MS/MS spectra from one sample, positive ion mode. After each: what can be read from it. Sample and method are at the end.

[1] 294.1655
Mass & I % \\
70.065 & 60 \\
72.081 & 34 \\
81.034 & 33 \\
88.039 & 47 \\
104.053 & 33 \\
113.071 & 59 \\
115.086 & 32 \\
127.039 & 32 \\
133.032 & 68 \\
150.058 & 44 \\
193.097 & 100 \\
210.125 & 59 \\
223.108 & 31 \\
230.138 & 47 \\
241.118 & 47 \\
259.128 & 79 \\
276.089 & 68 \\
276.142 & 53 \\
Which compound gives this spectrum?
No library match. No confident formula. Precursor loses H2O + NH3 to 259.128. Fragments with one fitting formula: 127.039 C6H7O3+, 115.086 C5H11N2O+, 113.071 C5H9N2O+, 88.039 C3H6NO2+, 81.034 C5H5O+, 72.081 C4H10N+, 70.065 C4H8N+. Possible markers: 70.065 (proline immonium). tR 20 s.

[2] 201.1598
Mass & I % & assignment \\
86.097 & 100 & C5H12N+ \\
90.943 & 17 &  \\
95.967 & 14 &  \\
156.139 & 23 &  \\
173.129 & 32 & C8H17N2O2+ (C2H4 lost) \\
Identity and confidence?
Ion C10H21N2O2+, likely [M+H]+ of C10H20N2O2; structure open. Likely class: Carboxylic acids and derivatives. tR 166 s.

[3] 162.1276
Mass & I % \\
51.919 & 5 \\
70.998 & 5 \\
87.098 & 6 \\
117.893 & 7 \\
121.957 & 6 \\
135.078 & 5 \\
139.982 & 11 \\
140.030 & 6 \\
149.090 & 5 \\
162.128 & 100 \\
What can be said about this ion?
Tentative composition C11H16N+. Possibly formed in the source. tR 341 s.

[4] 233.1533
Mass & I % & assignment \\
69.075 & 12 &  \\
119.085 & 19 & C9H11+ \\
145.101 & 44 & C11H13+ (C4H8O2 lost) \\
148.112 & 46 &  \\
162.128 & 13 &  \\
174.128 & 58 &  \\
187.148 & 100 & C14H19+ (CH2O2 lost) \\
214.251 & 11 &  \\
217.158 & 12 &  \\
Identity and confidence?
Composition C15H21O2+; not identified further. This scan alone may not settle the call. tR 348 s.

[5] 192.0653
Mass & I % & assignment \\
134.096 & 2 &  \\
146.060 & 100 & C9H8NO+ (CH2O2 lost) \\
148.112 & 18 &  \\
169.991 & 3 &  \\
174.055 & 3 &  \\
174.127 & 2 &  \\
Best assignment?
Likely (2-oxo-2,3-dihydro-1H-indol-3-yl)acetic acid, O=C(O)CC1C(O)=Nc2ccccc21 (C10H9NO3, [M+H]+). Likely class: Indoles and derivatives. tR 354 s.
Structure candidates for C10H9NO3 [M+H]+, most likely first: (2-oxo-2,3-dihydro-1H-indol-3-yl)acetic acid, O=C(O)CC1C(O)=Nc2ccccc21 (74%); 4-hydroxy-1,2-dihydroquinoline-2-carboxylic acid, O=C(O)C1C=C(O)c2ccccc2N1 (3%); not listed (23%)

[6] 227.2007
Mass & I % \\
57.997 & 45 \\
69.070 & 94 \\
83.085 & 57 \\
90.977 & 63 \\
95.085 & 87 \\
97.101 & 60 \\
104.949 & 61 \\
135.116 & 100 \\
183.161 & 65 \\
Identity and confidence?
Ion C14H27O2+, likely [M+H]+ of C14H26O2; structure open. tR 417 s.

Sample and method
Sample origin: Rattus
MS platform: Q Exactive
Preparation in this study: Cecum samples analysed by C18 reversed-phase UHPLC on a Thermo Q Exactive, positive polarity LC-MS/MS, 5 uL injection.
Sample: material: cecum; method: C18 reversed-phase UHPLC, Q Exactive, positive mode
Data set: SEED - Rat Cecum
MassIVE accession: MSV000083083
